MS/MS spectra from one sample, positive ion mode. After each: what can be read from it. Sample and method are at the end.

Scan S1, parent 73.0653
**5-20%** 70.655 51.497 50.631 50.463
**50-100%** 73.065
Ion formula C4H9O+; adduct and structure open. May be an in-source fragment. It comes off at 12.0 min.

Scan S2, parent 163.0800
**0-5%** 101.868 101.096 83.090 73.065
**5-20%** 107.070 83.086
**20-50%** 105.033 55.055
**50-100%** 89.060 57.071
By mass alone: 89.060 C4H9O2+, 83.086 C6H11+, 57.071 C4H9+, 55.055 C4H7+. Possible markers: 89.060 (polyethylene glycol unit). No confident formula. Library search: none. It comes off at 11.5 min.

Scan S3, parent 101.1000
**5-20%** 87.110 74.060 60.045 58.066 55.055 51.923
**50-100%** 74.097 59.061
No confident formula. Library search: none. It comes off at 10.2 min.

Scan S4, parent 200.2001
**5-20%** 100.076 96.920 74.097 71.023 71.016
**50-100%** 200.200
C12H26NO+; most likely C12H25NO as [M+H]+. No structure assigned. Confidence 0.89. It comes off at 13.5 min.
Annotated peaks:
  74.097 C4H12N+
  100.076 C5H10NO+
  200.200 C12H26NO+ precursor
Structure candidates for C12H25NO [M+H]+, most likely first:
  N,N-diethyloctanamide, CCCCCCCC(=O)N(CC)CC, p=26%
  something else, p=74%

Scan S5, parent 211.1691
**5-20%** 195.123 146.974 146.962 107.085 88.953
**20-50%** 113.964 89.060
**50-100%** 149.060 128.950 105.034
C13H23O2+; most likely C13H22O2 as [M+H]+. No structure assigned. Some main peaks are unassigned, so the spectrum may be mixed. It comes off at 14.2 min.

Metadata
The study covers: Bacteria, Fungi
MS platform: Q Exactive Plus
Run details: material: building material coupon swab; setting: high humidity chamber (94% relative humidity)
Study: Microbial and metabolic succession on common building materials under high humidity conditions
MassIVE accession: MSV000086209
